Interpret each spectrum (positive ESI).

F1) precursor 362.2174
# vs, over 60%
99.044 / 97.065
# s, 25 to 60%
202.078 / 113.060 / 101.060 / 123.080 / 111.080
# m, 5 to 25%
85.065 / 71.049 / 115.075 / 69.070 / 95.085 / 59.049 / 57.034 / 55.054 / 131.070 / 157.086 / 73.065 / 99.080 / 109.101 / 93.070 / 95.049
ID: Likely formula C17H28O7 ([M+NH4]+, ion C17H32NO7+). This scan alone may not settle the call. Confidence 0.87. RT = 8.8 min.
Annotated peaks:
- 55.054 C4H7+
- 57.034 C3H5O+
- 59.049 C3H7O+
- 69.070 C5H9+
- 71.049 C4H7O+
- 73.065 C4H9O+
- 85.065 C5H9O+
- 93.070 C7H9+
- 95.049 C6H7O+
- 95.085 C7H11+
- 97.065 C6H9O+
- 99.044 C5H7O2+
- 99.080 C6H11O+
- 101.060 C5H9O2+
- 109.101 C8H13+
- 111.080 C7H11O+
- 113.060 C6H9O2+
- 115.075 C6H11O2+
- 131.070 C6H11O3+
- 157.086 C8H13O3+

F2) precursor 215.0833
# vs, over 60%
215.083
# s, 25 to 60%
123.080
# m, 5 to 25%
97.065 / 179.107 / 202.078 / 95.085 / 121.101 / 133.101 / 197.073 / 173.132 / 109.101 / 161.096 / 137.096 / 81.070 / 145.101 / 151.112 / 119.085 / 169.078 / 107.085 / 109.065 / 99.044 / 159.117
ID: Likely formula C11H15ClO2 ([M+H]+, ion C11H16ClO2+). Confidence 0.85. RT = 8.8 min.
Annotated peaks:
- 81.070 C6H9+
- 95.085 C7H11+
- 97.065 C6H9O+
- 99.044 C5H7O2+
- 107.085 C8H11+
- 109.065 C7H9O+
- 109.101 C8H13+
- 119.085 C9H11+ loss of C2H5ClO2
- 133.101 C10H13+ loss of CH3ClO2
- 145.101 C11H13+ loss of H3ClO2
- 151.112 C10H15O+ loss of CHClO
- 161.096 C11H13O+ loss of H3ClO
- 169.078 C10H14Cl+ loss of CH2O2
- 179.107 C11H15O2+ loss of HCl
- 197.073 C11H14ClO+ loss of H2O
- 215.083 precursor

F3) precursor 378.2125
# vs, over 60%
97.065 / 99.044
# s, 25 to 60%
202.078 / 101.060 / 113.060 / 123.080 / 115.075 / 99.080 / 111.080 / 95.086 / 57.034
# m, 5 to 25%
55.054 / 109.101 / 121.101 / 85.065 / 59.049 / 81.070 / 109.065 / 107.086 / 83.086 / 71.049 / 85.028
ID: Likely formula C17H28O8 ([M+NH4]+, ion C17H32NO8+). Confidence 0.86. RT = 8.8 min.
Possible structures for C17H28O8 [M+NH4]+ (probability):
- C(OCC(COCC1CO1)(COCC1CO1)COCC1CO1)C1CO1 0.13
- none of these 0.87
Annotated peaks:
- 55.054 C4H7+
- 57.034 C3H5O+
- 59.049 C3H7O+
- 71.049 C4H7O+
- 81.070 C6H9+
- 83.086 C6H11+
- 85.028 C4H5O2+
- 85.065 C5H9O+
- 95.086 C7H11+
- 97.065 C6H9O+
- 99.044 C5H7O2+
- 99.080 C6H11O+
- 101.060 C5H9O2+
- 107.086 C8H11+
- 109.065 C7H9O+
- 109.101 C8H13+
- 111.080 C7H11O+
- 113.060 C6H9O2+
- 115.075 C6H11O2+

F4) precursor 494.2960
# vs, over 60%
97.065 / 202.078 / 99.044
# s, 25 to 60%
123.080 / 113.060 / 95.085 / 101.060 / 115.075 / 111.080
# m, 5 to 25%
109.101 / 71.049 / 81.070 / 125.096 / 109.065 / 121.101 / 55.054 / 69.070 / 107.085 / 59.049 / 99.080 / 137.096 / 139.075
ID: Likely formula C23H40O10 ([M+NH4]+, ion C23H44NO10+). Confidence 0.81. RT = 8.8 min.
Annotated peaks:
- 55.054 C4H7+
- 59.049 C3H7O+
- 69.070 C5H9+
- 71.049 C4H7O+
- 81.070 C6H9+
- 95.085 C7H11+
- 97.065 C6H9O+
- 99.044 C5H7O2+
- 99.080 C6H11O+
- 101.060 C5H9O2+
- 107.085 C8H11+
- 109.065 C7H9O+
- 109.101 C8H13+
- 111.080 C7H11O+
- 113.060 C6H9O2+
- 115.075 C6H11O2+
- 139.075 C8H11O2+

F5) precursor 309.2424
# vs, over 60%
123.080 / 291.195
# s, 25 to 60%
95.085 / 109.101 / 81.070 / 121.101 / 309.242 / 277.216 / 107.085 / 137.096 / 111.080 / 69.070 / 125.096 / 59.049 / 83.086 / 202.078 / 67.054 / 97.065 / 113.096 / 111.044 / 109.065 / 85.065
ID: Likely formula C19H32O3 ([M+H]+, ion C19H33O3+). Confidence 0.72. RT = 8.9 min.
Annotated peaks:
- 59.049 C3H7O+
- 67.054 C5H7+
- 69.070 C5H9+
- 81.070 C6H9+
- 83.086 C6H11+
- 85.065 C5H9O+
- 95.085 C7H11+
- 97.065 C6H9O+
- 107.085 C8H11+
- 109.065 C7H9O+
- 109.101 C8H13+
- 111.044 C6H7O2+
- 111.080 C7H11O+
- 113.096 C7H13O+
- 277.216 C18H29O2+ loss of CH4O
- 309.242 precursor

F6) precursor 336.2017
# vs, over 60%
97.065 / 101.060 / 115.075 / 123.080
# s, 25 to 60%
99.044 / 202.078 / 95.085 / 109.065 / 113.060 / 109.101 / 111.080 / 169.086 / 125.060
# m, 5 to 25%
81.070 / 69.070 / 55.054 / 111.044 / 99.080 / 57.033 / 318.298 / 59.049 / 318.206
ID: Likely formula C15H26O7 ([M+NH4]+, ion C15H30NO7+). Confidence 0.86. RT = 8.9 min.
Annotated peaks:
- 55.054 C4H7+
- 57.033 C3H5O+
- 59.049 C3H7O+
- 69.070 C5H9+
- 81.070 C6H9+
- 95.085 C7H11+
- 97.065 C6H9O+
- 99.044 C5H7O2+
- 99.080 C6H11O+
- 101.060 C5H9O2+
- 109.065 C7H9O+
- 109.101 C8H13+
- 111.044 C6H7O2+
- 111.080 C7H11O+
- 113.060 C6H9O2+
- 115.075 C6H11O2+
- 125.060 C7H9O2+
- 169.086 C9H13O3+

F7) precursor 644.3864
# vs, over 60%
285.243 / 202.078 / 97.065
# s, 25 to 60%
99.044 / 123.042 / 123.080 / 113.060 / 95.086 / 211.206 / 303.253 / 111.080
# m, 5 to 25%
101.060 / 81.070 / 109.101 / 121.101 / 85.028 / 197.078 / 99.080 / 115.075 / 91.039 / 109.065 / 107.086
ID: Low-mass fragments fit 115.075 C6H11O2+, 113.060 C6H9O2+, 111.080 C7H11O+, 109.101 C8H13+, 109.065 C7H9O+, 107.086 C8H11+, 101.060 C5H9O2+, 99.080 C6H11O+, 99.044 C5H7O2+, 97.065 C6H9O+, 95.086 C7H11+, 91.039 C3H7O3+, 85.028 C4H5O2+, 81.070 C6H9+. No formula scored well. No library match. RT = 8.9 min

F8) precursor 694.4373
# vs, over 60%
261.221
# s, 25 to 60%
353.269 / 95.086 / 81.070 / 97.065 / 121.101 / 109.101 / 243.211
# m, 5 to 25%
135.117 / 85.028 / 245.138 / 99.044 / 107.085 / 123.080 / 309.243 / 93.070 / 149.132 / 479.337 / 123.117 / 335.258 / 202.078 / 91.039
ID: Formula candidates: C34H64NO13+ 0.77. Top candidate: [M+NH4]+ of C34H60O13. Under C34H64NO13+: main product ions: 353.269 C21H37O4+, 335.258 C21H35O3+, 309.243 C19H33O3+, 261.221 C18H29O+, 245.138 C12H21O5+, 243.211 C18H27+, 149.132 C11H17+, 135.117 C10H15+, 109.101 C8H13+, 107.085 C8H11+, 99.044 C5H7O2+, 97.065 C6H9O+, 95.086 C7H11+, 93.070 C7H9+, 91.039 C3H7O3+, 85.028 C4H5O2+, 81.070 C6H9+. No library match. RT = 8.9 min

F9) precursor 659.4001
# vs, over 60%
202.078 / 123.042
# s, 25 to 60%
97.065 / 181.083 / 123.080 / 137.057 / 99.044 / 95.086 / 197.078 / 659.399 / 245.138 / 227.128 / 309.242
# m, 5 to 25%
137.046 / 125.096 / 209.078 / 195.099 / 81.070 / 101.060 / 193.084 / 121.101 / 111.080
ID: Low-mass fragments fit 137.046 C5H5N4O+, 111.080 C7H11O+, 101.060 C5H9O2+, 99.044 C5H7O2+, 97.065 C6H9O+, 95.086 C7H11+, 81.070 C6H9+. No formula scored well. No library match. RT = 8.9 min

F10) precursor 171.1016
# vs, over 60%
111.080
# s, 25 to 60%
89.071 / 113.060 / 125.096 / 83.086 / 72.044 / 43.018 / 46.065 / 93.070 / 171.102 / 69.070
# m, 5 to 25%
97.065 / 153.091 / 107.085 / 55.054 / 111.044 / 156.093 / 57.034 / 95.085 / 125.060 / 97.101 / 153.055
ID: Likely formula C9H14O3 ([M+H]+, ion C9H15O3+). Confidence 0.76. RT = 9.0 min.
Annotated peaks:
- 43.018 C2H3O+
- 55.054 C4H7+
- 57.034 C3H5O+
- 69.070 C5H9+
- 83.086 C6H11+ loss of C3H4O3
- 93.070 C7H9+ loss of C2H6O3
- 95.085 C7H11+ loss of C2H4O3
- 97.065 C6H9O+ loss of C3H6O2
- 97.101 C7H13+ loss of C2H2O3
- 107.085 C8H11+ loss of CH2O2 + H2O
- 111.044 C6H7O2+ loss of C3H8O
- 111.080 C7H11O+ loss of C2H4O2
- 113.060 C6H9O2+ loss of C3H6O
- 125.060 C7H9O2+ loss of C2H6O
- 153.091 C9H13O2+ loss of H2O
- 171.102 precursor

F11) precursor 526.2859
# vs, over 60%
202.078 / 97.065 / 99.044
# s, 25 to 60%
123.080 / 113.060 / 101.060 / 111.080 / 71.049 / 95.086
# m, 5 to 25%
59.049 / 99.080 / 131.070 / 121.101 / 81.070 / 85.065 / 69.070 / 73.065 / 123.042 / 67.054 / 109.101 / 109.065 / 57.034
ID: Low-mass fragments fit 131.070 C6H11O3+, 113.060 C6H9O2+, 111.080 C7H11O+, 109.101 C8H13+, 109.065 C7H9O+, 101.060 C5H9O2+, 99.080 C6H11O+, 99.044 C5H7O2+, 97.065 C6H9O+, 95.086 C7H11+, 85.065 C5H9O+, 81.070 C6H9+, 73.065 C4H9O+, 71.049 C4H7O+, 69.070 C5H9+, 67.054 C5H7+, 59.049 C3H7O+, 57.034 C3H5O+. No formula scored well. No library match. RT = 9.0 min

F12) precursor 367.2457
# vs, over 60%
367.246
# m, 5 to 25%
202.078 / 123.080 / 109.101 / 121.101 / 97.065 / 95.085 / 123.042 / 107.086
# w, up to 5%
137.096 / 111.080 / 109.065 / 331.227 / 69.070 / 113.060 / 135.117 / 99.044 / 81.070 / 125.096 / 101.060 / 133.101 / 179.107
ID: Likely formula C19H36O5 ([M+Na]+, ion C19H36NaO5+). Another ion of the same compound would help confirm this. Confidence 0.89. RT = 9.0 min.
Annotated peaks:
- 69.070 C5H9+
- 81.070 C6H9+
- 95.085 C7H11+
- 97.065 C6H9O+
- 99.044 C5H7O2+
- 101.060 C5H9O2+
- 107.086 C8H11+
- 109.065 C7H9O+
- 109.101 C8H13+
- 111.080 C7H11O+
- 113.060 C6H9O2+
- 123.042 C5H8NaO2+
- 133.101 C10H13+
- 135.117 C10H15+
- 179.107 C11H15O2+
- 367.246 precursor

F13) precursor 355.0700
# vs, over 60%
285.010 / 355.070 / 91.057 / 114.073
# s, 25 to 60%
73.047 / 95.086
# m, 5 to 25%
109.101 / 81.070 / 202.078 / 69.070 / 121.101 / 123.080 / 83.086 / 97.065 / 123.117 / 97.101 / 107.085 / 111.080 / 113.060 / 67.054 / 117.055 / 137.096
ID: Low-mass fragments fit 117.055 C5H9O3+, 113.060 C6H9O2+, 111.080 C7H11O+, 109.101 C8H13+, 107.085 C8H11+, 97.101 C7H13+, 97.065 C6H9O+, 95.086 C7H11+, 83.086 C6H11+, 81.070 C6H9+, 69.070 C5H9+, 67.054 C5H7+. No formula scored well. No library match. RT = 9.0 min

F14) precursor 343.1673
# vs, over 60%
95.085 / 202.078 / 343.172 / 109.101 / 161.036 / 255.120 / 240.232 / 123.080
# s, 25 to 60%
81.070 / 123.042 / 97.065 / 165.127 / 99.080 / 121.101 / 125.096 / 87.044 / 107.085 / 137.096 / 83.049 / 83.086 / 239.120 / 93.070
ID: Low-mass fragments fit 165.127 C11H17O+, 109.101 C8H13+, 107.085 C8H11+, 99.080 C6H11O+, 97.065 C6H9O+, 95.085 C7H11+, 93.070 C7H9+, 87.044 C4H7O2+, 83.086 C6H11+, 83.049 C5H7O+, 81.070 C6H9+. Formula candidates: C17H28O5P+ 0.20. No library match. RT = 9.0 min

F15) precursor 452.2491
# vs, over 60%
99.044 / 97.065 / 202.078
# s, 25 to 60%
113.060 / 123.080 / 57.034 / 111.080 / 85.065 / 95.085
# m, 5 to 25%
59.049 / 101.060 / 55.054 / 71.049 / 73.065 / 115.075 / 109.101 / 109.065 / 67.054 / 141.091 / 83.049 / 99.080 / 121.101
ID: Likely formula C20H34O10 ([M+NH4]+, ion C20H38NO10+). This scan alone may not settle the call. Confidence 0.71. RT = 9.0 min.
Annotated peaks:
- 55.054 C4H7+
- 57.034 C3H5O+
- 59.049 C3H7O+
- 67.054 C5H7+
- 71.049 C4H7O+
- 73.065 C4H9O+
- 83.049 C5H7O+
- 85.065 C5H9O+
- 95.085 C7H11+
- 97.065 C6H9O+
- 99.044 C5H7O2+
- 99.080 C6H11O+
- 101.060 C5H9O2+
- 109.065 C7H9O+
- 109.101 C8H13+
- 111.080 C7H11O+
- 113.060 C6H9O2+
- 115.075 C6H11O2+
- 141.091 C8H13O2+

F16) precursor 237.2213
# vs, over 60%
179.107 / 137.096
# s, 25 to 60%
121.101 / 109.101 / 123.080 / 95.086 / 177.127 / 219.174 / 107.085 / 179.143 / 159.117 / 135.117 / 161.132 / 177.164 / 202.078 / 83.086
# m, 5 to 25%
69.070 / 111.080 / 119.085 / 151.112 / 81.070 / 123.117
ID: Ion formula C16H29O+; adduct and structure open. Possibly formed in the source. Confidence 1.00. RT = 9.1 min.
Annotated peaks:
- 69.070 C5H9+
- 81.070 C6H9+
- 83.086 C6H11+
- 95.086 C7H11+
- 107.085 C8H11+
- 109.101 C8H13+
- 111.080 C7H11O+
- 119.085 C9H11+
- 135.117 C10H15+
- 151.112 C10H15O+ loss of C6H14
- 177.164 C13H21+ loss of C3H8O
- 179.143 C12H19O+ loss of C4H10

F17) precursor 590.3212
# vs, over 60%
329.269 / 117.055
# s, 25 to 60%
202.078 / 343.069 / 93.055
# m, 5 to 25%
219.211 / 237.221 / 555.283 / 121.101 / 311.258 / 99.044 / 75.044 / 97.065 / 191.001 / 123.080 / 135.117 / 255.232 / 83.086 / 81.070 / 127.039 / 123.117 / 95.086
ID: Likely formula C25H48O12S ([M+NH4]+, ion C25H52NO12S+). Confidence 0.90. RT = 9.1 min.
Annotated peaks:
- 75.044 C3H7O2+
- 81.070 C6H9+
- 83.086 C6H11+
- 93.055 C3H9O3+
- 95.086 C7H11+
- 97.065 C6H9O+
- 99.044 C5H7O2+
- 117.055 C5H9O3+
- 127.039 C6H7O3+
- 135.117 C10H15+
- 191.001 C6H7O5S+
- 219.211 C16H27+
- 237.221 C16H29O+
- 255.232 C16H31O2+
- 311.258 C19H35O3+
- 329.269 C19H37O4+
- 555.283 C25H47O11S+ loss of H2O + NH3

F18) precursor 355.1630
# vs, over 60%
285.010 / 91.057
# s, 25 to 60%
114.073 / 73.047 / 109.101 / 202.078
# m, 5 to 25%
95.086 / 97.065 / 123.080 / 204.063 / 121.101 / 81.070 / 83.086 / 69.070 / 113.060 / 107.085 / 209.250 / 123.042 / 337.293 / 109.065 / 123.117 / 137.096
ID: Ion formula C18H24N2NaO4+; adduct and structure open. This scan alone may not settle the call. RT = 9.2 min

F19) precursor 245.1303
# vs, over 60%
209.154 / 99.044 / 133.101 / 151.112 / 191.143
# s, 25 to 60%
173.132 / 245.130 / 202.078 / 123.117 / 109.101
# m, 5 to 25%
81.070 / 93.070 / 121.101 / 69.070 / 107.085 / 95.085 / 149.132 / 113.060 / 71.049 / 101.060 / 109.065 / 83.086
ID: Neutral losses: HCl to 209.154. Low-mass fragments fit 173.132 C13H17+, 151.112 C10H15O+, 149.132 C11H17+, 133.101 C10H13+, 113.060 C6H9O2+, 109.101 C8H13+, 109.065 C7H9O+, 107.085 C8H11+, 101.060 C5H9O2+, 99.044 C5H7O2+, 95.085 C7H11+, 93.070 C7H9+, 83.086 C6H11+, 81.070 C6H9+, 71.049 C4H7O+, 69.070 C5H9+. No formula scored well. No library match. RT = 9.2 min

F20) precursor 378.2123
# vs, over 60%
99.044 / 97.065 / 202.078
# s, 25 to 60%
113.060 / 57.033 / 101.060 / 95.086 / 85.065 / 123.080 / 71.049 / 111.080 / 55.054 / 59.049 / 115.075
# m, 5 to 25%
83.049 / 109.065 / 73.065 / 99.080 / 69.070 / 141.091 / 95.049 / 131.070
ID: Likely formula C17H28O8 ([M+NH4]+, ion C17H32NO8+). Confidence 0.86. RT = 9.2 min.
Possible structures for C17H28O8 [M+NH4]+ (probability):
- C(OCC(COCC1CO1)(COCC1CO1)COCC1CO1)C1CO1 0.13
- none of these 0.87
Annotated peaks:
- 55.054 C4H7+
- 57.033 C3H5O+
- 59.049 C3H7O+
- 69.070 C5H9+
- 71.049 C4H7O+
- 73.065 C4H9O+
- 83.049 C5H7O+
- 85.065 C5H9O+
- 95.049 C6H7O+
- 95.086 C7H11+
- 97.065 C6H9O+
- 99.044 C5H7O2+
- 99.080 C6H11O+
- 101.060 C5H9O2+
- 109.065 C7H9O+
- 111.080 C7H11O+
- 113.060 C6H9O2+
- 115.075 C6H11O2+
- 131.070 C6H11O3+
- 141.091 C8H13O2+

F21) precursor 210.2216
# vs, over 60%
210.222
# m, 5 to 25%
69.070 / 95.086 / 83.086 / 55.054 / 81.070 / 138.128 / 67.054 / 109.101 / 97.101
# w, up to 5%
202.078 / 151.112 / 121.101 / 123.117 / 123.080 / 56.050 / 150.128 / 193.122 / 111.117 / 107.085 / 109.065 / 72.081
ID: Likely formula C14H27N ([M+H]+, ion C14H28N+). Confidence 0.76. RT = 9.2 min.
Possible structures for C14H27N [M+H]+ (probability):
- C=CCCCCCCC=CCCCCN (in silico) 0.12
- none of these 0.88
Annotated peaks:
- 55.054 C4H7+
- 56.050 C3H6N+
- 67.054 C5H7+
- 69.070 C5H9+
- 72.081 C4H10N+
- 81.070 C6H9+
- 83.086 C6H11+
- 95.086 C7H11+
- 97.101 C7H13+
- 107.085 C8H11+
- 109.101 C8H13+
- 111.117 C8H15+ loss of C6H13N
- 138.128 C9H16N+ loss of C5H12
- 210.222 precursor

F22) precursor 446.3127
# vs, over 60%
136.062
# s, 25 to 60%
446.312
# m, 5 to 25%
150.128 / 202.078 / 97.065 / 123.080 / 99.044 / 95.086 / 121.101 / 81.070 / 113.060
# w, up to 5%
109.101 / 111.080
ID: Low-mass fragments fit 150.128 C10H16N+, 136.062 C5H6N5+, 113.060 C6H9O2+, 99.044 C5H7O2+, 97.065 C6H9O+, 95.086 C7H11+, 81.070 C6H9+. Commonly read as 136.062 (protonated adenine), though other structures fit. Formula candidates: C24H40N5O3+ 0.48. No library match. RT = 9.2 min

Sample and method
Source given for the study: environmental samples
Material: algae extract
Extract: PPL solid-phase extraction
Method: laboratory 19
Project: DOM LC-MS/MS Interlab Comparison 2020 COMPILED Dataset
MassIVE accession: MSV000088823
